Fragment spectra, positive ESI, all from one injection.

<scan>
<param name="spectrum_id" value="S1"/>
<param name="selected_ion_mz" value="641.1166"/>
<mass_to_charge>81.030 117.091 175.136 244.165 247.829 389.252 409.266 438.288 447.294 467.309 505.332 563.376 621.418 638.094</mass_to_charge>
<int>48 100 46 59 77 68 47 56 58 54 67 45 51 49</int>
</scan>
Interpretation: Ion formula probably C30H25O16+. This scan alone may not settle the call. Much of the strong signal is not assigned to this ion. Eluted at 584 s.

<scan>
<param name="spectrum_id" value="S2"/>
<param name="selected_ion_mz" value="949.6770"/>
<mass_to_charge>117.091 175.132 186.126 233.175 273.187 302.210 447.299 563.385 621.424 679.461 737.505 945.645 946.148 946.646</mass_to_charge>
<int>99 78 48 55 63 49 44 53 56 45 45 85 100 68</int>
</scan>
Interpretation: Fragments with one fitting formula: 117.091 C6H13O2+. Eluted at 584 s.

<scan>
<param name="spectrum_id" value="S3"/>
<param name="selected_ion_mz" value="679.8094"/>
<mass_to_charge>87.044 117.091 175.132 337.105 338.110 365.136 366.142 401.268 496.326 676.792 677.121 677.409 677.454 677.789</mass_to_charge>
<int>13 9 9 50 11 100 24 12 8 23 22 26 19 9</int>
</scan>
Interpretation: Fragments with one fitting formula: 117.091 C6H13O2+, 87.044 C4H7O2+. Eluted at 611 s.

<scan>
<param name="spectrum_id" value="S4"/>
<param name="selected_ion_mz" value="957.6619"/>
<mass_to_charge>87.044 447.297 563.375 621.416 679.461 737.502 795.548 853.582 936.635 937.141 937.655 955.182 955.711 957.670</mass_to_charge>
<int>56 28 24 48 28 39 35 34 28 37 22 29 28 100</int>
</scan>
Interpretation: Neutral losses: HF to 937.655. Fragments with one fitting formula: 87.044 C4H7O2+. Eluted at 592 s.

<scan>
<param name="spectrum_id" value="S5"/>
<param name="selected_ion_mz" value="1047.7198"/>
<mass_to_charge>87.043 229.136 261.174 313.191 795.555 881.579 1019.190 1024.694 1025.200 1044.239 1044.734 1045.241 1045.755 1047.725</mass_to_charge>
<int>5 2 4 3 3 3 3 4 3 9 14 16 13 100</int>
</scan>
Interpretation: Fragments with one fitting formula: 87.043 C4H7O2+. Eluted at 625 s.

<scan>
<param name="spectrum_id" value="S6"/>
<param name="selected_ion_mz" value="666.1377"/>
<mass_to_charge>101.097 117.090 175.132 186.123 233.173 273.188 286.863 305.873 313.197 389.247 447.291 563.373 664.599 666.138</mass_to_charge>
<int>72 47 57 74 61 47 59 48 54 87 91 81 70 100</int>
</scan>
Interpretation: Likely inorganic or metal-containing ion. This scan alone may not settle the call. Eluted at 596 s.

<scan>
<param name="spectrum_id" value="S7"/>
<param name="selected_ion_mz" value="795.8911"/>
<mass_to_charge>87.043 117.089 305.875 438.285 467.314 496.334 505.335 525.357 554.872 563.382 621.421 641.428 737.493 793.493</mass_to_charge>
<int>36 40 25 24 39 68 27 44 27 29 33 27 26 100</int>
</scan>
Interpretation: Fragments with one fitting formula: 87.043 C4H7O2+. Eluted at 623 s.

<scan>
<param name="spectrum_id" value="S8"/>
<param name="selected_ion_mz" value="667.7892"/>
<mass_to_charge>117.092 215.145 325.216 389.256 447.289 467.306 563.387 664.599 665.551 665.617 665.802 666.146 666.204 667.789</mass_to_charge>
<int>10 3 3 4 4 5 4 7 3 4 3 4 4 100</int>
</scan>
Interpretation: Likely inorganic or metal-containing ion. This scan alone may not settle the call. Eluted at 594 s.

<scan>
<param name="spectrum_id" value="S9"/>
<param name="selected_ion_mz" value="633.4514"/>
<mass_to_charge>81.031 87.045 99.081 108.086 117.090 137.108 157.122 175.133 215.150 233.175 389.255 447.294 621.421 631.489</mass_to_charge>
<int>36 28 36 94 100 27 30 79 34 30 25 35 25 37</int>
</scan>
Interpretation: Fragments with one fitting formula: 157.122 C9H17O2+, 99.081 C6H11O+, 87.045 C4H7O2+. Eluted at 588 s.

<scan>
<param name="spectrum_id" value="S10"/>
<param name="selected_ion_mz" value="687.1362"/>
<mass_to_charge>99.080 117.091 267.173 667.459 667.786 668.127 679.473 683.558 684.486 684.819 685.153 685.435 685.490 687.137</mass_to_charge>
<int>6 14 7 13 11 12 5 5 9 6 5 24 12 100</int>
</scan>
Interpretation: Fragments with one fitting formula: 117.091 C6H13O2+. Eluted at 606 s.

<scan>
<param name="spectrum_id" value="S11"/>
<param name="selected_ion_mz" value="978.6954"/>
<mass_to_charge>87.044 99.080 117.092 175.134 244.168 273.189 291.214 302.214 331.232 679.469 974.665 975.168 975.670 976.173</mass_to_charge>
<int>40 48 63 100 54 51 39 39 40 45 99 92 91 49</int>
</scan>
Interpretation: Fragments with one fitting formula: 117.092 C6H13O2+, 87.044 C4H7O2+. Eluted at 599 s.

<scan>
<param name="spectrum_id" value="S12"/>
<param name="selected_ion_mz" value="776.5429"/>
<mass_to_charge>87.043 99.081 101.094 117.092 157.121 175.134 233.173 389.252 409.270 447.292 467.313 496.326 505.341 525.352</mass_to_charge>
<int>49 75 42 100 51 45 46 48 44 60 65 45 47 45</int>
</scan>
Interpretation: Fragments with one fitting formula: 117.092 C6H13O2+, 99.081 C6H11O+. Eluted at 587 s.

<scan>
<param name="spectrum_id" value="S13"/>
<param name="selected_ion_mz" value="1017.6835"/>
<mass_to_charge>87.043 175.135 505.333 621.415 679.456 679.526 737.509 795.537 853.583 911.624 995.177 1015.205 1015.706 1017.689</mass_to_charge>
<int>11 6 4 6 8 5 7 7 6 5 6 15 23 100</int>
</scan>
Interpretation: No annotation. Eluted at 612 s.

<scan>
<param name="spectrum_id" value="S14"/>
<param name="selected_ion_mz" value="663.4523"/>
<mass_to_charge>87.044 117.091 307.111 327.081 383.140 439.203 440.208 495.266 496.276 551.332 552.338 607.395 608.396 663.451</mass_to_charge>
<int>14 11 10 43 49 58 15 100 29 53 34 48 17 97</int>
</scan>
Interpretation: [M+H]+ of C42H63O4P, probably Tris(2,4-di-tert-butylphenyl)phosphate, CC(C)(C)c1ccc(OP(=O)(Oc2ccc(C(C)(C)C)cc2C(C)(C)C)Oc2ccc(C(C)(C)C)cc2C(C)(C)C)c(C(C)(C)C)c1. Likely class: Organic phosphoric acids and derivatives. Eluted at 616 s.
Ranked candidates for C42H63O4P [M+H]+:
- Tris(2,4-di-tert-butylphenyl)phosphate, CC(C)(C)c1ccc(OP(=O)(Oc2ccc(C(C)(C)C)cc2C(C)(C)C)Oc2ccc(C(C)(C)C)cc2C(C)(C)C)c(C(C)(C)C)c1 (0.80)
- something else (0.20)
Fragment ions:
- 663.451 C42H64O4P+ (precursor)
- 552.338 C34H49O4P+•
- 495.266 C30H40O4P+
- 439.203 C26H32O4P+
- 383.140 C22H24O4P+
- 307.111 C23H15O+

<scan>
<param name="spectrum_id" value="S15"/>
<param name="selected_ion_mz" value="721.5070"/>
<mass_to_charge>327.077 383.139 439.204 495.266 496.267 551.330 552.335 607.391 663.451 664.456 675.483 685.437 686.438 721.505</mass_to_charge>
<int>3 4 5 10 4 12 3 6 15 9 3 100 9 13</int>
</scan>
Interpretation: Ion formula probably C44H70N2O4P+. Another ion of the same compound would help confirm this. Much of the strong signal is not assigned to this ion. Eluted at 616 s.

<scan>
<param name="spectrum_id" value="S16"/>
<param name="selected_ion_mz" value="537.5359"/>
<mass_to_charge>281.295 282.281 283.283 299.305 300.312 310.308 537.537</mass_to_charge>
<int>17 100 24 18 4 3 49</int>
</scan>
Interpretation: The ion is C34H69N2O2+. This scan alone may not settle the call. Eluted at 626 s.

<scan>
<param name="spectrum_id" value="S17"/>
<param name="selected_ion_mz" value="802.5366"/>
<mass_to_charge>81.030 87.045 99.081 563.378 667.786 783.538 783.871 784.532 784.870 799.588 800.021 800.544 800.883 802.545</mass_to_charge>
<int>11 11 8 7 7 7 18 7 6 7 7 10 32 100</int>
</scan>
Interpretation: Fragments with one fitting formula: 99.081 C6H11O+, 87.045 C4H7O2+. Eluted at 603 s.

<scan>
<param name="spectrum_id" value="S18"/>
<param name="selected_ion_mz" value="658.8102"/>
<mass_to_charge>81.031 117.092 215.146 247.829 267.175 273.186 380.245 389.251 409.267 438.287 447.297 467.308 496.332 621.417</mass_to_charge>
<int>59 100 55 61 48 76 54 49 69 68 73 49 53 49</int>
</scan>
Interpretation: Fragments with one fitting formula: 117.092 C6H13O2+. Eluted at 601 s.

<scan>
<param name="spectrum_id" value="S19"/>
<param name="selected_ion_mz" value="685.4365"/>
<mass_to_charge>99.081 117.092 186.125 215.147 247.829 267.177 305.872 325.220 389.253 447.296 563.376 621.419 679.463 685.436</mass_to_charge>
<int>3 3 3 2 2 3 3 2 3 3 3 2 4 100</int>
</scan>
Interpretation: Ion formula probably C42H63NaO4P+. Another ion of the same compound would help confirm this. Eluted at 617 s.

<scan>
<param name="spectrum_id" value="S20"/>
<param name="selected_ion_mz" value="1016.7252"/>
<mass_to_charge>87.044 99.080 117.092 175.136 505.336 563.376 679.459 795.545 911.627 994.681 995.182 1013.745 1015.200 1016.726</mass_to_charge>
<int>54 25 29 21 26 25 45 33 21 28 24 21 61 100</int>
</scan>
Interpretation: Fragments with one fitting formula: 117.092 C6H13O2+, 87.044 C4H7O2+. Eluted at 613 s.

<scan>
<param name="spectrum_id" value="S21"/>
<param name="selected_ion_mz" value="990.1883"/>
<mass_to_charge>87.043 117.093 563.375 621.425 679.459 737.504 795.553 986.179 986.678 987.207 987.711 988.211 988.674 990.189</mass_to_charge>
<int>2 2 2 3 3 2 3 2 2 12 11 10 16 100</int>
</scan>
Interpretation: Not annotated. Eluted at 596 s.

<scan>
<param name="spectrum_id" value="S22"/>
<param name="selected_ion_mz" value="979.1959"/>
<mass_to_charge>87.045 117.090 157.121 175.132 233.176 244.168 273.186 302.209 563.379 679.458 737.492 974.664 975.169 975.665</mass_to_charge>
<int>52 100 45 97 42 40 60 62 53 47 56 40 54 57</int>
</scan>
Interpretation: Fragments with one fitting formula: 87.045 C4H7O2+. Eluted at 599 s.

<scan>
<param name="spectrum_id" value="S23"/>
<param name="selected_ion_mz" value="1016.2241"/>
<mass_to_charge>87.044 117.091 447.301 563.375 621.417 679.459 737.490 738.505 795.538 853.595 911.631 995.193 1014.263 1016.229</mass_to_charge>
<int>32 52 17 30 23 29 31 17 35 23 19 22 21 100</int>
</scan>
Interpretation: Fragments with one fitting formula: 117.091 C6H13O2+, 87.044 C4H7O2+. Eluted at 612 s.

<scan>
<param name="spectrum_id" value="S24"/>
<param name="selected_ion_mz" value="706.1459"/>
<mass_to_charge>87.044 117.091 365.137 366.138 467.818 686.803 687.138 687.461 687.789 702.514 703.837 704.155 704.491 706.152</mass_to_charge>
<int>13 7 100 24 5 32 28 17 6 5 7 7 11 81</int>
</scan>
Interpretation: Fragments with one fitting formula: 117.091 C6H13O2+, 87.044 C4H7O2+. Eluted at 622 s.

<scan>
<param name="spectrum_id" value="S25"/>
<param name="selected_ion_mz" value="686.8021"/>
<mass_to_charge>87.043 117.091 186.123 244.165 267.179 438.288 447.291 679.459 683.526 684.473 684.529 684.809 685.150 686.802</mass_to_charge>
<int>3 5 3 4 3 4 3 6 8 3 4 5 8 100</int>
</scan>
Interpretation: Fragments with one fitting formula: 117.091 C6H13O2+, 87.043 C4H7O2+. Eluted at 612 s.

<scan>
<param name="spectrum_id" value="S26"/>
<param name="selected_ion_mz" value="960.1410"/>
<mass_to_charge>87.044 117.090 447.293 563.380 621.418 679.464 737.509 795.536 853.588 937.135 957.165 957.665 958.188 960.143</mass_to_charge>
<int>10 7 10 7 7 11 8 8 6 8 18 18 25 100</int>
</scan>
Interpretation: Fragments with one fitting formula: 87.044 C4H7O2+. Eluted at 592 s.

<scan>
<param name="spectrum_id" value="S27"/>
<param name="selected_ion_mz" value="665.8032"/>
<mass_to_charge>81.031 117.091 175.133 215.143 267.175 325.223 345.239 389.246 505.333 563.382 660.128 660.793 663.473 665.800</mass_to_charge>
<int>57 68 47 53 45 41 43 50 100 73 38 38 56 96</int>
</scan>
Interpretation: Likely inorganic or metal-containing ion. This scan alone may not settle the call. Eluted at 595 s.

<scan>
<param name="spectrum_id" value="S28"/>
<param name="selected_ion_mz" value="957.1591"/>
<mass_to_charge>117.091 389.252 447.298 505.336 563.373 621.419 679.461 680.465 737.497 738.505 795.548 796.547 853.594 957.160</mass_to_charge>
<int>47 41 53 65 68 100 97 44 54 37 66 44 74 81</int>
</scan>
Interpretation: Fragments with one fitting formula: 117.091 C6H13O2+. Eluted at 588 s.

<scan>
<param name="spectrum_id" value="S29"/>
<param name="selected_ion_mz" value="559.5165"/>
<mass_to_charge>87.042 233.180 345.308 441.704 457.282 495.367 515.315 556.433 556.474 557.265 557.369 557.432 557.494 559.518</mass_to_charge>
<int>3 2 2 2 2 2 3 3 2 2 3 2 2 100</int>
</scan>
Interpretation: Ion formula probably C34H68N2NaO2+. Another ion of the same compound would help confirm this. Eluted at 624 s.

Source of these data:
Organism: Homo sapiens
Acquired on: maXis
Sample: material: feces
Dataset: Danone fermentation study
Repository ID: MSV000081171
